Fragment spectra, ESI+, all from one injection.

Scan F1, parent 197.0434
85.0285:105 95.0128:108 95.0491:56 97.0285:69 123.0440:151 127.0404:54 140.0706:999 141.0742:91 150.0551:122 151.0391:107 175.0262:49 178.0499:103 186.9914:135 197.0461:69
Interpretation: Losses from the precursor: C2H2O3 to 123.0440. By mass alone: 123.0440 C7H7O2+, 97.0285 C5H5O2+, 95.0491 C6H7O+, 95.0128 C5H3O2+, 85.0285 C4H5O2+. Observed at 0.5 min.

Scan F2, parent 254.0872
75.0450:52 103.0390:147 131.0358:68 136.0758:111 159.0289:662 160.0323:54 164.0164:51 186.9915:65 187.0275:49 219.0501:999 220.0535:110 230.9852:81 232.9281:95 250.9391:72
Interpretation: Likely formula C8H12O8 ([M+NH4]+, ion C8H16NO8+). This scan alone may not settle the call. Confidence 0.90. Observed at 0.6 min.
Annotated peaks: 219.0501 C8H11O7+ loss of H2O + NH3; 159.0289 C6H7O5+ loss of C2H9NO3; 103.0390 C4H7O3+; 75.0450 C3H7O2+

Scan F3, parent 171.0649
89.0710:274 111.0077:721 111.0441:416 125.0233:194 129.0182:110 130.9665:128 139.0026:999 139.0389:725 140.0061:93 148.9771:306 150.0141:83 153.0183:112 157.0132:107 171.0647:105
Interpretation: Tentative composition C8H11O4+. Confidence 0.57. Observed at 0.6 min.
Annotated peaks: 171.0647 C8H11O4+ (precursor); 139.0389 C7H7O3+ loss of CH4O; 129.0182 C5H5O4+ loss of C3H6; 125.0233 C6H5O3+ loss of C2H6O; 111.0441 C6H7O2+ loss of C2H4O2; 111.0077 C5H3O3+ loss of C3H8O

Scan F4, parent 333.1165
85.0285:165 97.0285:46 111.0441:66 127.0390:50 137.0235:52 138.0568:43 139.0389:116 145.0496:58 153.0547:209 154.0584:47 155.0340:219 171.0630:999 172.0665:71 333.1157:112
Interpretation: Likely formula C12H22O9 ([M+Na]+, ion C12H22NaO9+). Confidence 0.79. Observed at 0.6 min.
Annotated peaks: 333.1157 C12H22NaO9+ (precursor); 171.0630 C6H12NaO4+; 155.0340 C7H7O4+; 153.0547 C8H9O3+; 145.0496 C6H9O4+; 139.0389 C7H7O3+; 137.0235 C7H5O3+; 127.0390 C6H7O3+; 111.0441 C6H7O2+; 97.0285 C5H5O2+; 85.0285 C4H5O2+

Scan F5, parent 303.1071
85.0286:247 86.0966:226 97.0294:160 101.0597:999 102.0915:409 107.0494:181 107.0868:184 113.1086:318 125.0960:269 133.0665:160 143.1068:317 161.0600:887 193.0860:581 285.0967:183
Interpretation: Losses from the precursor: H2O to 285.0967. By mass alone: 143.1068 C8H15O2+, 125.0960 C8H13O+, 107.0494 C7H7O+, 102.0915 C5H12NO+, 101.0597 C5H9O2+, 86.0966 C5H12N+, 85.0286 C4H5O2+. Possible markers: 86.0966 (leucine or isoleucine immonium). Observed at 0.9 min.

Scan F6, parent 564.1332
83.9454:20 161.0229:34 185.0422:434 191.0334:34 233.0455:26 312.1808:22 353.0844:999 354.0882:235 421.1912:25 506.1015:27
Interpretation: Candidate ion formulas, none certain: C29H26NO9S+, score 0.18. Observed at 1.0 min.

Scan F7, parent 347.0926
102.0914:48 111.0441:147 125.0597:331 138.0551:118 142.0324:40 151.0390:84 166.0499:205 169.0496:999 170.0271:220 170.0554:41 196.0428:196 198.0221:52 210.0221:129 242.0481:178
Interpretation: Tentative composition C13H19N2O7S+. This scan alone may not settle the call. Confidence 0.75. Observed at 1.0 min.
Annotated peaks: 242.0481 C10H12NO4S+; 210.0221 C9H8NO3S+; 198.0221 C8H8NO3S+; 196.0428 C9H10NO2S+; 170.0271 C7H8NO2S+; 169.0496 C8H9O4+; 166.0499 C8H8NO3+; 151.0390 C8H7O3+; 138.0551 C7H8NO2+; 125.0597 C7H9O2+; 111.0441 C6H7O2+; 102.0914 C5H12NO+

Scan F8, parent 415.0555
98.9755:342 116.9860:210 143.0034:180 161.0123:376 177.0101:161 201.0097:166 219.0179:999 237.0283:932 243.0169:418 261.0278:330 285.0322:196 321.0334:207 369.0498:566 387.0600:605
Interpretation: Reads as metal adduct ion. Confidence 0.83. Observed at 1.0 min.

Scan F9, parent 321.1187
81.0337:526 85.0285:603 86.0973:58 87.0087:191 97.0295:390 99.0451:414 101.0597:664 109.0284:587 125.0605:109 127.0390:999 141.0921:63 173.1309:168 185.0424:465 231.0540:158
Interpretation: Tentative composition C13H21O9+. This scan alone may not settle the call. Confidence 0.73. Observed at 1.0 min.
Annotated peaks: 127.0390 C6H7O3+; 125.0605 C7H9O2+; 109.0284 C6H5O2+; 101.0597 C5H9O2+; 87.0087 C3H3O3+; 85.0285 C4H5O2+; 81.0337 C5H5O+

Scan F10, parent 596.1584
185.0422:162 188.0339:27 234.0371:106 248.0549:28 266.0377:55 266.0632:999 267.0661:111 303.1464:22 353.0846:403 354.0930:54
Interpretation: Candidate ion formulas, none certain: C24H31NNaO15+, score 0.39. Observed at 1.0 min.

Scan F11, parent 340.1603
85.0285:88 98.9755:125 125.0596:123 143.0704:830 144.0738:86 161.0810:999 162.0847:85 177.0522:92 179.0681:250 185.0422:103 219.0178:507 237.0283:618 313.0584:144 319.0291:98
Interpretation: Tentative composition C13H26NO9+. The call may need more than this one scan. Confidence 0.73. Observed at 1.2 min.
Annotated peaks: 161.0810 C7H13O4+; 143.0704 C7H11O3+; 125.0596 C7H9O2+; 85.0285 C4H5O2+

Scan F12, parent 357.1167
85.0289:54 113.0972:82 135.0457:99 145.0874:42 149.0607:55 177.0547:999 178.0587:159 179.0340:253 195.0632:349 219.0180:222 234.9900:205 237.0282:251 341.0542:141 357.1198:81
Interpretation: Likely formula C14H22O9 ([M+Na]+, ion C14H22NaO9+). This scan alone may not settle the call. Confidence 0.73. Observed at 1.2 min.
Annotated peaks: 357.1198 C14H22NaO9+ (precursor); 195.0632 C8H12NaO4+; 179.0340 C9H7O4+; 177.0547 C10H9O3+; 149.0607 C9H9O2+; 85.0289 C4H5O2+

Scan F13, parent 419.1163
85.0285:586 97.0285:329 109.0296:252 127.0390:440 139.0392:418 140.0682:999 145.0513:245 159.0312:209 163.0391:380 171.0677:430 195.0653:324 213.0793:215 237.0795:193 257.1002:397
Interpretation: By mass alone: 139.0392 C7H7O3+, 127.0390 C6H7O3+, 97.0285 C5H5O2+, 85.0285 C4H5O2+. Observed at 1.4 min.

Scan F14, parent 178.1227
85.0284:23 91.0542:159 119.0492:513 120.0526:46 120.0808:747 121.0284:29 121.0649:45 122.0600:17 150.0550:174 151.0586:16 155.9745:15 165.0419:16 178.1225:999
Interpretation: Likely formula C11H15NO ([M+H]+, ion C11H16NO+). Confidence 0.76. Observed at 1.4 min.
Annotated peaks: 178.1225 C11H16NO+ (precursor); 121.0649 C8H9O+ loss of C3H7N; 120.0808 C8H10N+ loss of C3H6O; 119.0492 C8H7O+ loss of C3H9N; 91.0542 C7H7+ loss of C4H9NO
Possible structures for C11H15NO [M+H]+ (probability): 16% 4-anilinopentan-2-one, CC(=O)CC(C)Nc1ccccc1; 84% other

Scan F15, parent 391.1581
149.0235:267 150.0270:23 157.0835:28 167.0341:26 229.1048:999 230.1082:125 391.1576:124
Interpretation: Tentative composition C15H28NaO10+. Confidence 0.57. Observed at 1.4 min.
Annotated peaks: 391.1576 C15H28NaO10+ (precursor); 229.1048 C9H18NaO5+; 149.0235 C8H5O3+

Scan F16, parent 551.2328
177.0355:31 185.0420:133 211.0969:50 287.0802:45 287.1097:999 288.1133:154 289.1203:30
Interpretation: Tentative composition C22H40NaO14+. Confidence 0.70. Observed at 1.5 min.
Annotated peaks: 287.1097 C11H20NaO7+; 211.0969 C11H15O4+; 185.0420 C6H10NaO5+

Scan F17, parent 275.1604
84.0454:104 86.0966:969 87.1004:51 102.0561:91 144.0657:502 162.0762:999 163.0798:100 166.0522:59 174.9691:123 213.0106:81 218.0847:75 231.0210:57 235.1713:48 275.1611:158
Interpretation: Likely formula C12H22N2O5 ([M+H]+, ion C12H23N2O5+). Likely class: Carboxylic acids and derivatives. This scan alone may not settle the call. Confidence 0.92. Observed at 1.5 min.
Annotated peaks: 275.1611 C12H23N2O5+ (precursor); 162.0762 C6H12NO4+; 144.0657 C6H10NO3+; 86.0966 C5H12N+; 84.0454 C4H6NO+

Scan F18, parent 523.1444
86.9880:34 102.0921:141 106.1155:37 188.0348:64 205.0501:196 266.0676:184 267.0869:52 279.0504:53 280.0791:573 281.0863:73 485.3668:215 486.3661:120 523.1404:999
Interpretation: Tentative composition C22H28NaO13+. This scan alone may not settle the call. Confidence 0.53. Observed at 1.6 min.
Annotated peaks: 523.1404 C22H28NaO13+ (precursor); 281.0863 C10H17O9+; 279.0504 C13H11O7+; 267.0869 C13H15O6+; 205.0501 C11H9O4+

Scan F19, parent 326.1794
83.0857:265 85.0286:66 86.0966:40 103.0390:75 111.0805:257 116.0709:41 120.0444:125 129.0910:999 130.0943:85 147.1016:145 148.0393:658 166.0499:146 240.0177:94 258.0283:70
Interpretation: By mass alone: 147.1016 C7H15O3+, 129.0910 C7H13O2+, 111.0805 C7H11O+, 103.0390 C4H7O3+, 85.0286 C4H5O2+, 83.0857 C6H11+. Candidate ion formulas, none certain: C17H28NO3S+, score 0.27. Observed at 1.6 min.

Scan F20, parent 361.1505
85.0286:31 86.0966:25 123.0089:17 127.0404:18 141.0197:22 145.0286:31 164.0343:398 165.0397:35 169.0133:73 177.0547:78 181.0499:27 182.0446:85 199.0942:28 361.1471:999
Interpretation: By mass alone: 86.0966 C5H12N+, 85.0286 C4H5O2+. Observed at 1.7 min.

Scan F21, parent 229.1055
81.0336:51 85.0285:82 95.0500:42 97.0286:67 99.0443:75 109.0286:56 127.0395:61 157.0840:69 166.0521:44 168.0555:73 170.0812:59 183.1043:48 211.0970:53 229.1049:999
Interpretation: By mass alone: 170.0812 C8H12NO3+, 109.0286 C6H5O2+, 99.0443 C5H7O2+, 97.0286 C5H5O2+, 85.0285 C4H5O2+, 81.0336 C5H5O+. Observed at 1.9 min.

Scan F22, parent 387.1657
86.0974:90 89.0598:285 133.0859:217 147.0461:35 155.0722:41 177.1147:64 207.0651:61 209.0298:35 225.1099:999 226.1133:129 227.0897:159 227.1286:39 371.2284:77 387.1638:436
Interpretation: By mass alone: 133.0859 C6H13O3+, 89.0598 C4H9O2+. Possible markers: 133.0859 (polyethylene glycol unit), 89.0598 (polyethylene glycol unit). Observed at 1.9 min.

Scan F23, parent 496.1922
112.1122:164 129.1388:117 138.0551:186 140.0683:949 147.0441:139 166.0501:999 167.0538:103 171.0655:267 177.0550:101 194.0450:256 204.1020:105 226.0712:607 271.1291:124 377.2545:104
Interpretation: By mass alone: 138.0551 C7H8NO2+, 129.1388 C7H17N2+, 112.1122 C7H14N+. Observed at 1.9 min.

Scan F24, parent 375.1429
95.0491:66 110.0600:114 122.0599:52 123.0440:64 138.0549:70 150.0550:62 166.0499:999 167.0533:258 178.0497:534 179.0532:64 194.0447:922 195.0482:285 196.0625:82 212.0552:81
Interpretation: By mass alone: 138.0549 C7H8NO2+, 123.0440 C7H7O2+, 122.0599 C7H8NO+, 110.0600 C6H8NO+, 95.0491 C6H7O+. Observed at 2.0 min.

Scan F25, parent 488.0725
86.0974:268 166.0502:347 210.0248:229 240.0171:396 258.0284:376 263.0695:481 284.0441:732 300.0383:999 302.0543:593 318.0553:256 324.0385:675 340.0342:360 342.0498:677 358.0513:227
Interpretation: No annotation. Observed at 2.1 min.

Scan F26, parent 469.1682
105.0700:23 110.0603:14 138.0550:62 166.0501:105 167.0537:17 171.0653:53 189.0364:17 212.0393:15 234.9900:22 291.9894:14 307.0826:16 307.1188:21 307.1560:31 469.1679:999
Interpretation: Ion formula C20H30NaO11+; adduct and structure open. Another ion of the same compound would help confirm this. Observed at 2.1 min.

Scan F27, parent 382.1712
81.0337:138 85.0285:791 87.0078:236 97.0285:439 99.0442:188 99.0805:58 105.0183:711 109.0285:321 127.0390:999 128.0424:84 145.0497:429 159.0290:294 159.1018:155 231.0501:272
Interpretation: Likely formula C15H24O10 ([M+NH4]+, ion C15H28NO10+). Confidence 0.88. Observed at 2.2 min.
Annotated peaks: 159.1018 C8H15O3+; 159.0290 C6H7O5+; 145.0497 C6H9O4+; 127.0390 C6H7O3+; 109.0285 C6H5O2+; 105.0183 C3H5O4+; 99.0805 C6H11O+; 99.0442 C5H7O2+; 97.0285 C5H5O2+; 87.0078 C3H3O3+; 85.0285 C4H5O2+; 81.0337 C5H5O+
Possible structures for C15H24O10 [M+NH4]+ (probability): 20% CCCCCC(=O)OC1OC(COC(=O)CC(=O)O)C(O)C(O)C1O (in silico); 80% other

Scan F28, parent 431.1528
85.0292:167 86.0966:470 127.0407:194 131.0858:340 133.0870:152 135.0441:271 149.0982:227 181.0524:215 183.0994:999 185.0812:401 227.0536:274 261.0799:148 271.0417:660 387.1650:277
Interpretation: By mass alone: 131.0858 C10H11+, 86.0966 C5H12N+. Possible markers: 86.0966 (leucine or isoleucine immonium). Observed at 2.3 min.

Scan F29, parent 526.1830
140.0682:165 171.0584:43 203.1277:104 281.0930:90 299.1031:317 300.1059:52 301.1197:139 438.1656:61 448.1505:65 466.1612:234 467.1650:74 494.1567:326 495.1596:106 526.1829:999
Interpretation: Losses from the precursor: CH4O to 494.1567, C2H4O2 to 466.1612. Observed at 2.3 min.

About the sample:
Source: Zea mays
Instrument: Q-Exactive
Preparation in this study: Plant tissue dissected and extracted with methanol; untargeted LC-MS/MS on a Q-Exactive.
Extract: methanol
Material: corn plant tissue
Treatment: untreated control
Data set: Corn-Bacillus Interaction V
Tags: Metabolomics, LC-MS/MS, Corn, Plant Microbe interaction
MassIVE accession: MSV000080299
